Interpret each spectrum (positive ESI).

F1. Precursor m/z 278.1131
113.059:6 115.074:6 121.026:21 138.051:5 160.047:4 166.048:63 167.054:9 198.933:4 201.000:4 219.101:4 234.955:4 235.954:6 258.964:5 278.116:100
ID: Ion formula probably C16H17NNaO2+. Another ion of the same compound would help confirm this. Retention time: 4.7 min.

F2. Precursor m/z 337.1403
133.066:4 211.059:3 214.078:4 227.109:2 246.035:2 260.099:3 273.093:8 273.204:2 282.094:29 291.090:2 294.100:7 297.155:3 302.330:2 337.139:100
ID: The ion is C19H22NaO4+. Another ion of the same compound would help confirm this. Retention time: 4.8 min.

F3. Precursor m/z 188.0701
122.975:3 132.083:2 132.979:3 134.059:19[C8H8NO+ (C3H2O lost)] 135.070:3 160.074:12[C10H10NO+ (CO lost)] 161.080:3 163.937:8 173.087:5 181.946:3 188.069:100[C11H10NO2+ (precursor)]
ID: Ion formula probably C11H10NO2+. Retention time: 4.9 min.

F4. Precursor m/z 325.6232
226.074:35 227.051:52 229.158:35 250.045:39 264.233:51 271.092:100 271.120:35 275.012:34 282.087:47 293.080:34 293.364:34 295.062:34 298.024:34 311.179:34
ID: Formula: undetermined. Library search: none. Retention time: 4.9 min.

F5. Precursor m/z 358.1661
83.077:9 120.045:100[C7H6NO+] 121.045:15 122.050:7 160.110:9 163.067:6 204.103:69[C12H14NO2+] 205.079:7 266.132:6 277.918:7 310.963:6 319.397:7 340.144:7 356.171:6
ID: Ion formula probably C20H24NO5+. Retention time: 5.2 min.

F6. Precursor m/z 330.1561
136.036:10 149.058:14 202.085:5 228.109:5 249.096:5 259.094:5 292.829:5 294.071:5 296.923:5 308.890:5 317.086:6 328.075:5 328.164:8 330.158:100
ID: The ion is C19H21N3NaO+. Another ion of the same compound would help confirm this. Retention time: 5.2 min.

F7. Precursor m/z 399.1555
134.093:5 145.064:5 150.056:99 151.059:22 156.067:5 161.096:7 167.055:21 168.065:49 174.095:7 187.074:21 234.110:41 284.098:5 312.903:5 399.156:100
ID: Tentative formulas, best first: C21H23N2O6+ 0.56. The first would be C21H22N2O6 as [M+H]+. If C21H23N2O6+: assigned ions: 187.074 C12H11O2+, 168.065 C8H10NO3+, 167.055 C5H11O6+, 161.096 C11H13O+, 150.056 C8H8NO2+, 145.064 C10H9O+. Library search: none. Retention time: 5.3 min.

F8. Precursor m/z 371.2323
105.033:65[C7H5O+] 121.067:16 187.109:48[C8H15N2O3+] 205.120:31 258.057:21 268.132:34[C17H18NO2+] 280.076:14 286.144:16[C17H20NO3+ (C5H11N lost)] 308.083:16 308.163:100[C20H22NO2+ (C2H9NO lost)] 309.159:14[C19H21N2O2+ (C3H10O lost)] 312.090:24 326.175:94[C20H24NO3+ (C2H7N lost)] 327.176:32
ID: Ion formula probably C22H31N2O3+. Retention time: 5.4 min.

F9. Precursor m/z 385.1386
120.046:8 136.038:100[C7H6NO2+] 137.043:7 154.051:5[C7H8NO3+] 176.107:5[C11H14NO+] 220.096:62[C12H14NO3+] 221.097:11 232.105:8 266.067:10[C12H12NO6+] 276.091:5 303.060:9[C14H11N2O6+ (C6H10 lost)] 371.113:9 380.110:5 385.140:14[C20H21N2O6+ (precursor)]
ID: Ion formula probably C20H21N2O6+. Retention time: 5.7 min.

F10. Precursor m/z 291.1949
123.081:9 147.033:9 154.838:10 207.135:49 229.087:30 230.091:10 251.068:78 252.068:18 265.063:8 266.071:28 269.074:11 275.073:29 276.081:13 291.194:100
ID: Ion formula probably C18H27O3+. This scan alone may not settle the call. Some main peaks are unassigned, so the spectrum may be mixed. Retention time: 5.7 min.

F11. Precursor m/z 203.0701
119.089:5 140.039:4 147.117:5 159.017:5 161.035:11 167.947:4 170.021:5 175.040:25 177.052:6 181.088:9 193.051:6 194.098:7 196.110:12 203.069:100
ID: Ion formula probably C12H11O3+. Retention time: 5.9 min.

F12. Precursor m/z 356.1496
119.045:12 120.045:100[C7H6NO+] 121.050:13 138.055:10[C7H8NO2+] 204.065:13[C11H10NO3+] 204.103:49[C12H14NO2+] 205.104:10 219.104:13 243.104:9 303.059:11 331.048:11 349.066:26 354.138:29 356.148:16[C20H22NO5+ (precursor)]
ID: Ion formula probably C20H22NO5+. Retention time: 6.0 min.

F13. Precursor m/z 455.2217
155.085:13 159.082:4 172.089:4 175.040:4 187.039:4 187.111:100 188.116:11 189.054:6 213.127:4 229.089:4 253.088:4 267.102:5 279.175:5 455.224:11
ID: Tentative formulas, best first: C22H35N2O6S+ 0.09. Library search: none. Retention time: 6.1 min.

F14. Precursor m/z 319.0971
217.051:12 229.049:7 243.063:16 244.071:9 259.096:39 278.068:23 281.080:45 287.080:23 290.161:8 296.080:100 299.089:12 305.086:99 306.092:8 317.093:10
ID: Precursor loses HF to 299.089. Formula: undetermined. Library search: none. Retention time: 6.2 min.

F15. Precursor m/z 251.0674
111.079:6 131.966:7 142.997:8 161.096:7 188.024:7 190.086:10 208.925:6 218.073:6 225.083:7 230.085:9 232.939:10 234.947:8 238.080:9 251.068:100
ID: The ion is C14H12NaO3+. Another ion of the same compound would help confirm this. Retention time: 6.2 min.

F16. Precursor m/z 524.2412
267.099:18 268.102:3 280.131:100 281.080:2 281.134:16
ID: Tentative formulas, best first: C26H39NO8P+ 0.10. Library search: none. Retention time: 6.3 min.

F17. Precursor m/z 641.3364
229.089:5 245.131:4 247.944:5 295.065:13 317.228:6[C24H29+] 332.162:100 333.159:14 334.162:4 349.870:5 382.160:5[C29H20N+] 394.176:5[C25H25NNaO2+] 397.127:15 486.770:4 552.602:4
ID: [2M+Na]+ of C20H23NO2; best candidate, uncertain: Hortiamide, CC(C)=CCOc1ccc(CCNC(=O)c2ccccc2)cc1. Class: Benzene and substituted derivatives. Another ion of the same compound would help confirm this. Retention time: 6.6 min.

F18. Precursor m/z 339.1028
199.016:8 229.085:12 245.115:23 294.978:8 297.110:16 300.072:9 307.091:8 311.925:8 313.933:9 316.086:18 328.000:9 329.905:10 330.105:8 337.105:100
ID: Formula: undetermined. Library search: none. Retention time: 6.6 min.

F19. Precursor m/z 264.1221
113.058:26 114.062:4 134.022:4 134.059:100[C8H8NO+] 135.060:23 145.058:5 151.062:21 163.151:6 177.044:5 188.102:4 242.065:5 246.116:9 258.087:4 264.121:23[C14H18NO4+ (precursor)]
ID: Likely formula C14H17NO4 ([M+H]+, ion C14H18NO4+). This scan alone may not settle the call. Retention time: 6.7 min.

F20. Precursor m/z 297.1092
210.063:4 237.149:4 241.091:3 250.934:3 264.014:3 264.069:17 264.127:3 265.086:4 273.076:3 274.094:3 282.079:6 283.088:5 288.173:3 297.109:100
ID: The ion is C16H18NaO4+. Another ion of the same compound would help confirm this. Retention time: 6.8 min.

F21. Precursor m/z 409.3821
81.070:15[C6H9+] 83.086:9[C6H11+] 95.086:15[C7H11+] 109.102:10[C8H13+] 123.117:10[C9H15+] 135.115:11[C10H15+] 137.130:14 147.117:10[C11H15+] 149.133:19[C11H17+] 189.163:11[C14H21+] 203.181:19 245.126:8 285.257:8[C21H33+] 409.384:100[C30H49+ (precursor)]
ID: Ion formula probably C30H49+. Retention time: 7.0 min.

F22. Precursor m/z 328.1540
109.027:6[C6H5O2+] 123.044:6[C7H7O2+] 134.059:100[C8H8NO+] 135.054:7 152.071:24[C8H10NO2+] 161.131:6 177.091:23[C11H13O2+] 218.118:49[C13H16NO2+] 219.117:7[C17H15+] 219.971:7 250.131:6 255.066:7[C15H11O4+ (C4H11N lost)] 281.066:7 297.120:6
ID: Likely formula C19H21NO4 ([M+H]+, ion C19H22NO4+). Retention time: 7.0 min.

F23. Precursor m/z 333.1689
131.049:18[C9H7O+] 149.059:6[C9H9O2+] 159.046:4 189.054:100[C11H9O3+] 190.058:6 231.100:49[C14H15O3+] 232.106:9 273.075:3 280.068:7 289.079:5 303.053:4 308.081:3 317.110:5 333.167:3[C19H25O5+ (precursor)]
ID: Ion formula probably C19H25O5+. Another ion of the same compound would help confirm this. Retention time: 7.0 min.

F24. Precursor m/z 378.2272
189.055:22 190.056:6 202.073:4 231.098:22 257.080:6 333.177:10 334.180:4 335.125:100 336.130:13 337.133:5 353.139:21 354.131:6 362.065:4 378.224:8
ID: Ion formula probably C21H32NO5+. This scan alone may not settle the call. Some main peaks are unassigned, so the spectrum may be mixed. Retention time: 7.0 min.

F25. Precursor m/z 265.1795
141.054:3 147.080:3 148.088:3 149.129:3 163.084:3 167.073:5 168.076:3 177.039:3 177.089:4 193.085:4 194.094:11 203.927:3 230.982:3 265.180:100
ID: Ion formula probably C16H25O3+. Retention time: 7.1 min.

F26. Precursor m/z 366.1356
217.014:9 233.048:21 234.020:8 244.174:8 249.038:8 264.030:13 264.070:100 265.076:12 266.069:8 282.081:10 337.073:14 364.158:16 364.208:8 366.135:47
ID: Ion formula probably C21H20NO5+. Another ion of the same compound would help confirm this. Some main peaks are unassigned, so the spectrum may be mixed. Retention time: 7.2 min.

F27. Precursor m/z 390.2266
131.051:9 135.117:8[C10H15+] 178.990:9 189.051:8 203.103:10 228.066:7 243.102:100[C15H15O3+] 244.100:18 282.099:12 345.168:25[C20H25O5+ (C2H7N lost)] 349.148:8 351.020:8 369.139:8 390.231:7[C22H32NO5+ (precursor)]
ID: Ion formula probably C22H32NO5+. Retention time: 7.2 min.

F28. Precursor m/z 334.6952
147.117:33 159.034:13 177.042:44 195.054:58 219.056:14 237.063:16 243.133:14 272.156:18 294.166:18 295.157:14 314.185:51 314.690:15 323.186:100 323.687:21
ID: Precursor loses HF to 314.690. Formula: undetermined. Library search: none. Retention time: 7.3 min.

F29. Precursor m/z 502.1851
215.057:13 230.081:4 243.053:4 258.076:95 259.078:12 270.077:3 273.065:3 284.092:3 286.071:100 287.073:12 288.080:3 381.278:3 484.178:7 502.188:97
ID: Tentative formulas, best first: C21H32N3O9S+ 0.19. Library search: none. Retention time: 7.3 min.

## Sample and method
Sample origin: Citrus sinensis
Acquired on: maXis 4G
Study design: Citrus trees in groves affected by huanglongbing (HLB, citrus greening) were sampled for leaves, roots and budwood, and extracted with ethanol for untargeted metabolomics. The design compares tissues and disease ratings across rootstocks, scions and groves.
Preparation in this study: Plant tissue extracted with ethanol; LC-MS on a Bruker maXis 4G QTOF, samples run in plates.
Hlb disease rating: 1.5
Health: Survivor
Strain: Parson Brown
Genotype: rootstock: Sour Orange
Material: Roots
Data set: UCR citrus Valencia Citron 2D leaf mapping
